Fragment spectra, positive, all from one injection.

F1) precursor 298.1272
- very strong: 280.1165 [C14H18NO5+ (loss of H2O)]
- strong: 234.1114 [C13H16NO3+ (loss of CH2O2 + H2O)]
- medium: 262.1085 281.1196 298.1258 [C14H20NO6+ precursor] 132.0809 [C9H10N+] 131.0568 195.0123 120.0788 167.0827 216.0942 155.0650
- weak: 263.1127 235.1187 130.0664 282.1203 172.0788 144.0774 119.0721 149.0085 134.0956 252.1138
Annotation?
C14H20NO6+; most likely C14H19NO6 as [M+H]+. No structure assigned. A better scan would help confirm this. RT 0.8 min.

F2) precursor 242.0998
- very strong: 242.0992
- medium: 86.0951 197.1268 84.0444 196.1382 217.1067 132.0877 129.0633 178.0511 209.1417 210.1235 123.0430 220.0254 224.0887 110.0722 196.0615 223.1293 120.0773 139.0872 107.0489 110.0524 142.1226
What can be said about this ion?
Ion formula C9H17NNaO5+; adduct and structure open. This ion alone may not settle the call. RT 0.9 min.

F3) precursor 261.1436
- very strong: 243.1327 [C11H19N2O4+ (loss of H2O)] 197.1258
- strong: 242.1501 132.1006 [C6H14NO2+]
- medium: 102.0548 [C4H8NO2+] 86.0949 84.0428 225.1243 244.1325 83.0517 198.1305 129.0659 [C5H9N2O2+] 172.1072 215.1463 212.1146
- weak: 144.1196 180.0623 143.0354 130.0889 213.9783 216.0108 219.0224
Which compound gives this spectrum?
C11H21N2O5+; most likely C11H20N2O5 as [M+H]+. No structure assigned. A better scan would help confirm this. RT 0.9 min.
Candidates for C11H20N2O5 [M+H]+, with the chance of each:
gamma-Glutamylleucine, CC(C)CC(NC(=O)CCC(N)C(=O)O)C(=O)O, p=0.30
glutamylisoleucine, CCC(C)C(NC(=O)C(N)CCC(=O)O)C(=O)O, p=0.06
none of these, p=0.64

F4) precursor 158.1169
- very strong: 158.1158 [C8H16NO2+ precursor] 112.1108 [C7H14N+ (loss of CH2O2)]
- medium: 95.0835 106.9932 155.0503 113.0303 113.0555 103.0741 [C5H11O2+ (loss of C3H5N)] 83.0582 96.0850
- weak: 89.9382 117.9604 140.0720 152.9974 112.0760 [C6H10NO+ (loss of C2H6O)]
Which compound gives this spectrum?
Tentative composition C8H16NO2+. RT 0.9 min.
Candidates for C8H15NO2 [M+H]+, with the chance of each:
NC(C(=O)O)C1CCCCC1, p=0.11
1-Amino-2-methylcyclohexanecarboxylic acid, CC1CCCCC1(N)C(=O)O, p=0.06
none of these, p=0.83

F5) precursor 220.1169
- very strong: 220.1168 [C9H18NO5+ precursor]
- strong: 90.0539 [C3H8NO2+]
- medium: 202.1060 [C9H16NO4+ (loss of H2O)] 132.1012 [C6H14NO2+ (loss of C3H4O3)] 184.0949 [C9H14NO3+ (loss of 2 H2O)] 173.1266
- weak: 142.0862 [C7H12NO2+ (loss of C2H6O3)] 124.0740 160.0964 [C7H14NO3+ (loss of C2H4O2)] 151.0290 174.1185 203.0903 [C9H15O5+ (loss of NH3)] 218.1003 87.0788 178.9999 175.1190 103.0739 [C5H11O2+] 84.9606 156.0449 148.0878 126.0454 123.0885
Which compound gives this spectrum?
Tentatively pantothenic acid, CC(C)(CO)C(O)C(=O)NCCC(=O)O (C9H17NO5, [M+H]+). A better scan would help confirm this. RT 0.9 min.
Candidates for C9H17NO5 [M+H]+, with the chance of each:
pantothenic acid, CC(C)(CO)C(O)C(=O)NCCC(=O)O, p=0.53
none of these, p=0.47

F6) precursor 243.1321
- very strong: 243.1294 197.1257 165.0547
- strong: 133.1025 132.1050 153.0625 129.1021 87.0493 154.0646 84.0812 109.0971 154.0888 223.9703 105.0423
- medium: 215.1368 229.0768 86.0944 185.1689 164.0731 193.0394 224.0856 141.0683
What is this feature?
Precursor loses CO to 215.1368, CH2O2 to 197.1257. Fragments with one fitting formula: 129.1021 C6H13N2O+. No formula scored well. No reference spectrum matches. RT 0.9 min.

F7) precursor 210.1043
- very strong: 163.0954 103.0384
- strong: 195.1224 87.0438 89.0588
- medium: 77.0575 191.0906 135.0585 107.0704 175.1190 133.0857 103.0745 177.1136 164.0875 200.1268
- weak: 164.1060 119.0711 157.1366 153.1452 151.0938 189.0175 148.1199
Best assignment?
Fragments with one fitting formula: 133.0857 C6H13O3+. No formula scored well. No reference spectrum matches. RT 0.9 min.

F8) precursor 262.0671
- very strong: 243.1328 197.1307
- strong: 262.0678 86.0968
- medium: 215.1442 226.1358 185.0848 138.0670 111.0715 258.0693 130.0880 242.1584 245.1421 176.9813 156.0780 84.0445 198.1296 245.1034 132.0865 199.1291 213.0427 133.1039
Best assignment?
Ion formula C11H13NNaO5+; adduct and structure open. This ion alone may not settle the call. Some main peaks are unassigned, so the spectrum may be mixed. RT 1.0 min.

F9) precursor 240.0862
- very strong: 152.0708 [C8H10NO2+ (loss of C3H4O3)] 198.0756 [C9H12NO4+ (loss of C2H2O)] 194.0809 [C10H12NO3+ (loss of CH2O2)]
- strong: 181.0499
- medium: 101.0227 [C4H5O3+] 130.0842 204.0661 193.1068 163.0446 103.0379 [C4H7O3+] 240.0859 [C11H14NO5+ precursor] 199.0830 100.0387 [C4H6NO2+] 223.0777 112.9862 [C4HO4+] 133.0824 178.9747 179.0394 107.0486 [C7H7O+] 173.1305 185.0845
- weak: 211.0068
Best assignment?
C11H14NO5+; most likely C11H13NO5 as [M+H]+. No structure assigned. RT 1.0 min.
Candidates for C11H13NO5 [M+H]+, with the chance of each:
CC(=O)NC(Cc1ccc(O)c(O)c1)C(=O)O, p=0.11
none of these, p=0.89

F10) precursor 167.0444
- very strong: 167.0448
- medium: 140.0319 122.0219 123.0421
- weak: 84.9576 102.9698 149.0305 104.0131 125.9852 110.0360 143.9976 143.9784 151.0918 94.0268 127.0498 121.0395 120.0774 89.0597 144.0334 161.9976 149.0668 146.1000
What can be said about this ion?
Tentative composition C7H7N2O3+. RT 1.0 min.

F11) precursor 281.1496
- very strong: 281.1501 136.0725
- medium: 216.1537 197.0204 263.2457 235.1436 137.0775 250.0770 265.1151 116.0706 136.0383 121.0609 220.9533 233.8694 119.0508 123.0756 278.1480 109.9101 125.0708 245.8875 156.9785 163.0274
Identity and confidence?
Precursor loses CH2O2 to 235.1436. Fragments with one fitting formula: 125.0708 C6H9N2O+, 116.0706 C5H10NO2+. Ranked ion formulas (unconfirmed): C14H21N2O4+, score 0.43. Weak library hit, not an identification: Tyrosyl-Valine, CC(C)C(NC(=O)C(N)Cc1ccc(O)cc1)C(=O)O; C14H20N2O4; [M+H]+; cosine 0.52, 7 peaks. RT 1.1 min.

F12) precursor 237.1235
- very strong: 175.1228 [C11H15N2+ (loss of CH2O3)]
- medium: 148.1170 84.0804 [C5H10N+] 237.1198 [C12H17N2O3+ precursor] 134.0973 158.0801 [C7H12NO3+ (loss of C5H5N)] 218.0570 219.1126 [C12H15N2O2+ (loss of H2O)] 122.0677 176.1221 177.0792 120.0461 166.0543 141.9584 184.9523 107.0488 [C7H7O+] 153.0432 159.0438 [C10H7O2+ (loss of C2H10N2O)] 224.0930 219.0604 151.0358 151.0741 [C9H11O2+ (loss of C3H6N2O)]
What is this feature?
Tentative composition C12H17N2O3+. RT 1.2 min.

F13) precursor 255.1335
- very strong: 175.1224 [C11H15N2+ (loss of CH4O4)] 148.1110 [C10H14N+]
- strong: 237.1227 [C12H17N2O3+ (loss of H2O)]
- medium: 219.1114 [C12H15N2O2+ (loss of 2 H2O)] 176.1232 238.1269 255.1327 [C12H19N2O4+ precursor] 149.1134 163.1223 [C10H15N2+ (loss of C2H4O4)] 158.0955 [C11H12N+ (loss of CH7NO4)] 147.1011 [C7H15O3+] 220.1157
- weak: 82.0632 84.0807 84.9599 193.1107 239.1535 132.0804 133.0900 118.0636 148.0723
Which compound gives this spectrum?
Tentatively pyrraline, NC(CCCCn1c(C=O)ccc1CO)C(=O)O (C12H18N2O4, [M+H]+). Likely class: Carboxylic acids and derivatives. RT 1.2 min.
Candidates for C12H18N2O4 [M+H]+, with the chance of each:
pyrraline, NC(CCCCn1c(C=O)ccc1CO)C(=O)O, p=0.65
NCCCCC(C(=O)O)n1c(C=O)ccc1CO (in silico), p=0.03
none of these, p=0.32

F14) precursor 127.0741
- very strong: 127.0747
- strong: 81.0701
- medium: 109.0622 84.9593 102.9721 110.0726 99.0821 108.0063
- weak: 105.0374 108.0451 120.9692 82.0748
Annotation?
Precursor loses H2O to 109.0622. Fragments with one fitting formula: 81.0701 C6H9+. No formula scored well. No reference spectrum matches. RT 1.3 min.

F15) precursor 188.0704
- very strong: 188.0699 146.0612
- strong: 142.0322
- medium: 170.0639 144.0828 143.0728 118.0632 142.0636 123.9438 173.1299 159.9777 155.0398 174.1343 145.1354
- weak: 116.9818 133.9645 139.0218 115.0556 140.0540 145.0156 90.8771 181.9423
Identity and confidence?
Ion formula C11H10NO2+; adduct and structure open. RT 1.4 min.

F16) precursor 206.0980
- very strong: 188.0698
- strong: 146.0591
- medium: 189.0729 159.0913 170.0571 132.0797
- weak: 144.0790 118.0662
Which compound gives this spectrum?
Fragments with one fitting formula: 132.0797 C9H10N+. No formula scored well. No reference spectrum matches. RT 1.4 min.

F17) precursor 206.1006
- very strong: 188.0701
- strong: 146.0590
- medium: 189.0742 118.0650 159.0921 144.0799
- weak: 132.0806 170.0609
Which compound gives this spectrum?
Fragments with one fitting formula: 144.0799 C10H10N+, 118.0650 C8H8N+. No formula scored well. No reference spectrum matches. RT 1.4 min.

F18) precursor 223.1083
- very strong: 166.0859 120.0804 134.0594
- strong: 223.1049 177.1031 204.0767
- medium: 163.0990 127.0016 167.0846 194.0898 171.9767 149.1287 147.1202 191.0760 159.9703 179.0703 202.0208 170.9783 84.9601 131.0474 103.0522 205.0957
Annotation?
Ion formula C11H15N2O3+; adduct and structure open. A better scan would help confirm this. RT 1.4 min.

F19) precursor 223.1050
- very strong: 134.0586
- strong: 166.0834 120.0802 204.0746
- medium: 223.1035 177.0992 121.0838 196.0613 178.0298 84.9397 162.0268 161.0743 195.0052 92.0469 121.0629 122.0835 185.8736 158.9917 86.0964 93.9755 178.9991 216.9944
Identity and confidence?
Precursor loses CH2O2 to 177.0992. Fragments with one fitting formula: 86.0964 C5H12N+. No formula scored well. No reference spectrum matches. RT 1.5 min.

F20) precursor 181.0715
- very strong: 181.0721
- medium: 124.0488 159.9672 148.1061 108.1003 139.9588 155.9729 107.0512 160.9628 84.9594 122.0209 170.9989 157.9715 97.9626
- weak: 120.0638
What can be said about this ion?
Ion formula C7H9N4O2+; adduct and structure open. A better scan would help confirm this. RT 1.6 min.

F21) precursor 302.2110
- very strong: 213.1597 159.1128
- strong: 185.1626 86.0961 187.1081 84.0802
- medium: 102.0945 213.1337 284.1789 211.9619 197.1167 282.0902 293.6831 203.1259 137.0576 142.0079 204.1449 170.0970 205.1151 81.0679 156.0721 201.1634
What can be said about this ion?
Fragments with one fitting formula: 86.0961 C5H12N+, 84.0802 C5H10N+. No formula scored well. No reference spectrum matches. RT 1.6 min.

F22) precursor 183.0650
- very strong: 165.0542 [C9H9O3+ (loss of H2O)]
- strong: 137.0599 [C8H9O2+ (loss of CH2O2)] 123.0442 [C7H7O2+ (loss of C2H4O2)]
- medium: 141.9585 183.0629 [C9H11O4+ precursor] 159.9703 166.0621 81.0683 138.0639 113.9626 97.9672 131.9750 124.0486 138.0259
- weak: 139.1215 164.7931 110.0703 137.0350 140.9511 116.9644 143.8551 164.9581
Which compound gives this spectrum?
Tentative composition C9H11O4+. A better scan would help confirm this. RT 1.7 min.
Candidates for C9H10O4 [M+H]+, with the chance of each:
3,5-Dihydroxyphenylpropionoic acid, O=C(O)CCc1cc(O)cc(O)c1, p=0.32
Dihydrocaffeic acid, O=C(O)CCc1ccc(O)c(O)c1, p=0.10
none of these, p=0.58

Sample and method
Source: Homo sapiens
Acquired on: maXis impact HD
Sample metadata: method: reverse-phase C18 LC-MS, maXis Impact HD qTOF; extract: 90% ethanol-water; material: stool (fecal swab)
Study: American Gut Phase 1 - Metabolomics
Tags: human, stool, fecal, metabolome
